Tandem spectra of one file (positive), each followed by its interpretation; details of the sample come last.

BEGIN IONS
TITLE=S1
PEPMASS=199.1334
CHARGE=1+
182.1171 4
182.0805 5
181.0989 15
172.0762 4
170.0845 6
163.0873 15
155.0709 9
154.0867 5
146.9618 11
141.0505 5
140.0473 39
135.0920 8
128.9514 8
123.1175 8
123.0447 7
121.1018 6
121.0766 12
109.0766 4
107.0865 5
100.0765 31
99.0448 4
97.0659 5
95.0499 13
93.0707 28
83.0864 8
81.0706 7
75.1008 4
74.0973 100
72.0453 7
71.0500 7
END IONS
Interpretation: C11H19O3+; most likely C11H18O3 as [M+H]+. No structure assigned. Some main peaks are unassigned, so the spectrum may be mixed. It comes off at 6.6 min.

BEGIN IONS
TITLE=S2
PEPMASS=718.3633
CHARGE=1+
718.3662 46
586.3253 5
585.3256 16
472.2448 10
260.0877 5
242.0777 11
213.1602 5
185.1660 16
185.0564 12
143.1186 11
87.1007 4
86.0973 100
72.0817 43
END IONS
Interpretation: Low-mass fragments fit 143.1186 C7H15N2O+, 86.0973 C5H12N+. Often a marker: 86.0973 (leucine or isoleucine immonium); isomers are possible. No formula scored well. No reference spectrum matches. It comes off at 6.6 min.

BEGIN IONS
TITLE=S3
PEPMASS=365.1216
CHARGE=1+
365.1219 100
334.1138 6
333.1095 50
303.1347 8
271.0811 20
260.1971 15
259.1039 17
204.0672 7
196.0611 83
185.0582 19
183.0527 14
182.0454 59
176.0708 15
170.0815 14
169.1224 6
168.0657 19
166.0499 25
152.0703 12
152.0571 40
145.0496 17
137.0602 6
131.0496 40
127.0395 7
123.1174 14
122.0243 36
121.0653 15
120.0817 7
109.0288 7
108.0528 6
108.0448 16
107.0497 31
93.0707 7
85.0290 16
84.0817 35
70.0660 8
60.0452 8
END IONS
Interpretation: Losses from the precursor: C6H12O6 to 185.0582. Low-mass fragments fit 127.0395 C6H7O3+, 123.1174 C9H15+, 121.0653 C8H9O+, 120.0817 C8H10N+, 109.0288 C6H5O2+, 108.0448 C6H6NO+, 107.0497 C7H7O+, 93.0707 C7H9+, 85.0290 C4H5O2+, 84.0817 C5H10N+, 70.0660 C4H8N+, 60.0452 C2H6NO+. Often a marker: 84.0817 (lysine or pipecolate immonium); isomers are possible. No formula scored well. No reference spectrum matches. It comes off at 6.6 min.

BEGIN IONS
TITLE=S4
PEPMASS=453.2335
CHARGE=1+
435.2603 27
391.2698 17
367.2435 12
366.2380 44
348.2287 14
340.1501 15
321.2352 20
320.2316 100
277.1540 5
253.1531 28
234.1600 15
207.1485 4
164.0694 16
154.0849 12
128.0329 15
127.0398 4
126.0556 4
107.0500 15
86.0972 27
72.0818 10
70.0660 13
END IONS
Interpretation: Low-mass fragments fit 107.0500 C7H7O+, 86.0972 C5H12N+. Often a marker: 86.0972 (leucine or isoleucine immonium); isomers are possible. No formula scored well. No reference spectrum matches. It comes off at 6.6 min.

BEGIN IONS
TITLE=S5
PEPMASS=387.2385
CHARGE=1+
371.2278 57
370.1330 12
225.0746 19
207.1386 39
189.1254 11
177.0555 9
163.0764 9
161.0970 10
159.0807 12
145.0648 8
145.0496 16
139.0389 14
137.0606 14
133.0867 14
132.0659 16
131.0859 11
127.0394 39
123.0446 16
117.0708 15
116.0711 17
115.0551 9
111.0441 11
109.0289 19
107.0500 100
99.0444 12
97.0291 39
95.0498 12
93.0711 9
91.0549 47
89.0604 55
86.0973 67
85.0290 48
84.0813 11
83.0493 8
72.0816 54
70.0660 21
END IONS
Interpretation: Low-mass fragments fit 137.0606 C8H9O2+, 133.0867 C6H13O3+, 132.0659 C5H10NO3+, 131.0859 C10H11+, 127.0394 C6H7O3+, 123.0446 C7H7O2+, 117.0708 C9H9+, 116.0711 C5H10NO2+, 115.0551 C9H7+, 109.0289 C6H5O2+, 107.0500 C7H7O+, 99.0444 C5H7O2+, 97.0291 C5H5O2+, 95.0498 C6H7O+, 91.0549 C7H7+, 89.0604 C4H9O2+, 86.0973 C5H12N+, 85.0290 C4H5O2+, 84.0813 C5H10N+, 83.0493 C5H7O+, 72.0816 C4H10N+, 70.0660 C4H8N+. Often a marker: 91.0549 (benzyl or tropylium), 89.0604 (polyethylene glycol unit), 86.0973 (leucine or isoleucine immonium); isomers are possible. No formula scored well. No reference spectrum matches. It comes off at 6.7 min.

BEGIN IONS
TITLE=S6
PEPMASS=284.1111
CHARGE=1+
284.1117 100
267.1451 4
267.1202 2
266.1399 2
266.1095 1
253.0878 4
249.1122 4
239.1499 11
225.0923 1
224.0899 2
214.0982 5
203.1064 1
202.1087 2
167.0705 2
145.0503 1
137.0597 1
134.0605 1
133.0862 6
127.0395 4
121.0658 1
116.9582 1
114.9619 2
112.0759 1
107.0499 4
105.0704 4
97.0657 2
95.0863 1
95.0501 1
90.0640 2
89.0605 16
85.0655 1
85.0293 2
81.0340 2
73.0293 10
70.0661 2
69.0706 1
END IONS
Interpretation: Losses from the precursor: C2H4O2 to 224.0899. Low-mass fragments fit 145.0503 C6H9O4+, 133.0862 C6H13O3+, 127.0395 C6H7O3+, 121.0658 C8H9O+, 112.0759 C6H10NO+, 107.0499 C7H7O+, 105.0704 C8H9+, 97.0657 C6H9O+, 95.0863 C7H11+, 95.0501 C6H7O+, 89.0605 C4H9O2+, 85.0655 C5H9O+, 85.0293 C4H5O2+, 81.0340 C5H5O+, 69.0706 C5H9+. Often a marker: 133.0862 (polyethylene glycol unit), 89.0605 (polyethylene glycol unit); isomers are possible. No formula scored well. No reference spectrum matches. It comes off at 6.7 min.

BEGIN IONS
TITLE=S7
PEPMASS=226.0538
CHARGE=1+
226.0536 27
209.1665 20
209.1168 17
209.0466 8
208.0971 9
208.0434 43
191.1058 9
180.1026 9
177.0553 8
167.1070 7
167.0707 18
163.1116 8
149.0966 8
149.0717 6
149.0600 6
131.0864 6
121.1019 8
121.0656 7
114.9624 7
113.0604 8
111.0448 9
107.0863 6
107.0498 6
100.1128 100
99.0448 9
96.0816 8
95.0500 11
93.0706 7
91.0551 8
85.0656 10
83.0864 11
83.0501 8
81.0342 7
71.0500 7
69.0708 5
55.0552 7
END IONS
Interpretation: Losses from the precursor: H2O to 208.0434. Low-mass fragments fit 131.0864 C10H11+, 121.0656 C8H9O+, 113.0604 C6H9O2+, 111.0448 C6H7O2+, 107.0863 C8H11+, 107.0498 C7H7O+, 99.0448 C5H7O2+, 96.0816 C6H10N+, 95.0500 C6H7O+, 93.0706 C7H9+, 91.0551 C7H7+, 85.0656 C5H9O+, 83.0864 C6H11+, 81.0342 C5H5O+, 71.0500 C4H7O+. No formula scored well. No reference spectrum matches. It comes off at 6.7 min.

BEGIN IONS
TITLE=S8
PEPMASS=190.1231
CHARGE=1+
190.1223 60 C12H16NO+ (precursor)
173.1330 25
173.0963 12 C12H13O+ loss of NH3
173.0731 24
173.0585 24
163.0754 13
162.0764 17
150.0273 16
149.0969 24 C10H13O+ loss of C2H3N
149.0714 10
149.0239 100
145.1020 27 C11H13+ loss of CH3NO
145.0652 11 C10H9O+ loss of C2H7N
135.0812 13 C9H11O+ loss of C3H5N
133.1018 36 C10H13+ loss of C2H3NO
131.0862 46 C10H11+ loss of C2H5NO
131.0498 14 C9H7O+ loss of C3H9N
126.0554 11
121.1018 15 C9H13+ loss of C3H3NO
121.0651 11 C8H9O+ loss of C4H7N
121.0288 12
119.0863 22 C9H11+ loss of C3H5NO
117.0702 19 C9H9+ loss of C3H7NO
116.0715 13
108.0451 13 C6H6NO+ loss of C6H10
107.0863 21 C8H11+ loss of C4H5NO
107.0499 17 C7H7O+ loss of C5H9N
105.9637 15
105.0707 19 C8H9+ loss of C4H7NO
103.0551 15 C8H7+ loss of C4H9NO
98.0608 12 C5H8NO+ loss of C7H8
93.0707 14 C7H9+ loss of C5H7NO
91.0551 24 C7H7+ loss of C5H9NO
85.0292 11
81.0344 24 C5H5O+
79.0550 14 C6H7+
END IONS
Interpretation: Best ion formula, uncertain: C12H16NO+. (p = 0.79). It comes off at 6.7 min.

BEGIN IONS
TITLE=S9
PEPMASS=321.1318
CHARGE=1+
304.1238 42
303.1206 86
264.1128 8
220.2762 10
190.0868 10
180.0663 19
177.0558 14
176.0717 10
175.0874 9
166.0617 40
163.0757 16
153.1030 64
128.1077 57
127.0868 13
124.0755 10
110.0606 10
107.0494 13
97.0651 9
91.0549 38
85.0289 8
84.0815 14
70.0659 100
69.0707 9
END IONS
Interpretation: Low-mass fragments fit 166.0617 C7H8N3O2+, 153.1030 C8H13N2O+, 128.1077 C7H14NO+, 127.0868 C6H11N2O+, 110.0606 C6H8NO+, 107.0494 C7H7O+, 97.0651 C6H9O+, 91.0549 C7H7+, 85.0289 C4H5O2+, 84.0815 C5H10N+, 70.0659 C4H8N+, 69.0707 C5H9+. Often a marker: 91.0549 (benzyl or tropylium), 70.0659 (proline immonium); isomers are possible. No formula scored well. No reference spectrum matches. It comes off at 6.7 min.

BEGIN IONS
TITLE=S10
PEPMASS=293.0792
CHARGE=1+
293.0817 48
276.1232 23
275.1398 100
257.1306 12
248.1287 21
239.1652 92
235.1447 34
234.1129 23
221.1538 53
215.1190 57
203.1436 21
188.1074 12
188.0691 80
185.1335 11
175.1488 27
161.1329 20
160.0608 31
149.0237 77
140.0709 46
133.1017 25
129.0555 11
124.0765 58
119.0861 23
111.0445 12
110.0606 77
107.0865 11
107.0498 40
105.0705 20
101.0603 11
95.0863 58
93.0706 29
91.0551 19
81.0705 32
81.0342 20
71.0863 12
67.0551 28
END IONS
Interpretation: Best ion formula, uncertain: C13H18KO5+. Another ion of the same compound would help confirm this. It comes off at 6.7 min.

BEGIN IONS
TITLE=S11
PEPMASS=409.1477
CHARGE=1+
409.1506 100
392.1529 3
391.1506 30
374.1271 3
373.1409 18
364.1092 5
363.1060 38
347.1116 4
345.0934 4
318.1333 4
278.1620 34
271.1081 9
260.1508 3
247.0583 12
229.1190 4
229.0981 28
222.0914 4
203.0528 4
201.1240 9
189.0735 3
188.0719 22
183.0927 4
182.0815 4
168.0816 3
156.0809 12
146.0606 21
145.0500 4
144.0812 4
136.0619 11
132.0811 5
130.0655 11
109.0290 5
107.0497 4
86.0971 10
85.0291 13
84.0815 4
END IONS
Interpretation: Losses from the precursor: C2H6O to 363.1060. Low-mass fragments fit 145.0500 C6H9O4+, 144.0812 C10H10N+, 132.0811 C9H10N+, 130.0655 C9H8N+, 109.0290 C6H5O2+, 107.0497 C7H7O+, 86.0971 C5H12N+, 85.0291 C4H5O2+, 84.0815 C5H10N+. Often a marker: 130.0655 (indole methylene), 86.0971 (leucine or isoleucine immonium); isomers are possible. No formula scored well. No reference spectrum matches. It comes off at 6.7 min.

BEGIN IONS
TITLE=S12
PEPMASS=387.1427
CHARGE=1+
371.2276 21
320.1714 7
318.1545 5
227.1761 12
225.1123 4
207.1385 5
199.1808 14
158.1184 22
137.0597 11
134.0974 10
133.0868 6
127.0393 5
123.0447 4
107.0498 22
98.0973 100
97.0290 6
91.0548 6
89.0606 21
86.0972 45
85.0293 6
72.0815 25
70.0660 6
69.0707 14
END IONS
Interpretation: Low-mass fragments fit 158.1184 C8H16NO2+, 134.0974 C9H12N+, 133.0868 C6H13O3+, 127.0393 C6H7O3+, 107.0498 C7H7O+, 98.0973 C6H12N+, 97.0290 C5H5O2+, 91.0548 C7H7+, 89.0606 C4H9O2+, 86.0972 C5H12N+, 85.0293 C4H5O2+, 72.0815 C4H10N+, 69.0707 C5H9+. Often a marker: 89.0606 (polyethylene glycol unit), 86.0972 (leucine or isoleucine immonium); isomers are possible. No formula scored well. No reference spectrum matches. It comes off at 6.8 min.

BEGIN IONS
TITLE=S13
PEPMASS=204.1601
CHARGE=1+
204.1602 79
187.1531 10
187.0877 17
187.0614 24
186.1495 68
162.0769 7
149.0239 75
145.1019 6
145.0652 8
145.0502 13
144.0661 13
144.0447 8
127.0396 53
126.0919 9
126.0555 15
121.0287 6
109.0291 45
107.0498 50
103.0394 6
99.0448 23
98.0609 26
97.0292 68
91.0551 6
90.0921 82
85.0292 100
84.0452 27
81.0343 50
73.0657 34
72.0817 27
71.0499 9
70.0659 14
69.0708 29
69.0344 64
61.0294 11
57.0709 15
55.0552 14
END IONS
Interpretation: Losses from the precursor: H2O to 186.1495. Low-mass fragments fit 103.0394 C4H7O3+, 90.0921 C4H12NO+, 73.0657 C4H9O+, 72.0817 C4H10N+, 71.0499 C4H7O+, 70.0659 C4H8N+. No formula scored well. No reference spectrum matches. It comes off at 6.8 min.

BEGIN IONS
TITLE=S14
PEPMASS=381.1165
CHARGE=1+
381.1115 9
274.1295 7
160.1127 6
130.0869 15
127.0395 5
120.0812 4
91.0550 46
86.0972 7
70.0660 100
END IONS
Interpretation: Low-mass fragments fit 160.1127 C11H14N+, 130.0869 C6H12NO2+, 91.0550 C7H7+, 86.0972 C5H12N+. Often a marker: 91.0550 (benzyl or tropylium); isomers are possible. No formula scored well. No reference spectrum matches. It comes off at 6.8 min.

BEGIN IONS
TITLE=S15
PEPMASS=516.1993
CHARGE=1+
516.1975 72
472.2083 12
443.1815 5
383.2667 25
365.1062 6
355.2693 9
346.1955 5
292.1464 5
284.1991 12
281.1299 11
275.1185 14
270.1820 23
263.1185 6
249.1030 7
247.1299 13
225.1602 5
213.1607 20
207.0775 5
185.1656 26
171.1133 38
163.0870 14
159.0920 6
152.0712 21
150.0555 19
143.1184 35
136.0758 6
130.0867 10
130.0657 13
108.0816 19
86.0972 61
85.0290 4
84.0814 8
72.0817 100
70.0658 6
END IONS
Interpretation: Low-mass fragments fit 171.1133 C8H15N2O2+, 163.0870 C9H11N2O+, 152.0712 C8H10NO2+, 150.0555 C8H8NO2+, 143.1184 C7H15N2O+, 130.0867 C6H12NO2+, 130.0657 C9H8N+, 108.0816 C7H10N+, 86.0972 C5H12N+, 84.0814 C5H10N+, 70.0658 C4H8N+. Often a marker: 86.0972 (leucine or isoleucine immonium); isomers are possible. No formula scored well. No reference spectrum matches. It comes off at 6.9 min.

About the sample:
Organism or sample type: Cyrtopodium glutiniferum
MS platform: Q Exactive Plus
Preparation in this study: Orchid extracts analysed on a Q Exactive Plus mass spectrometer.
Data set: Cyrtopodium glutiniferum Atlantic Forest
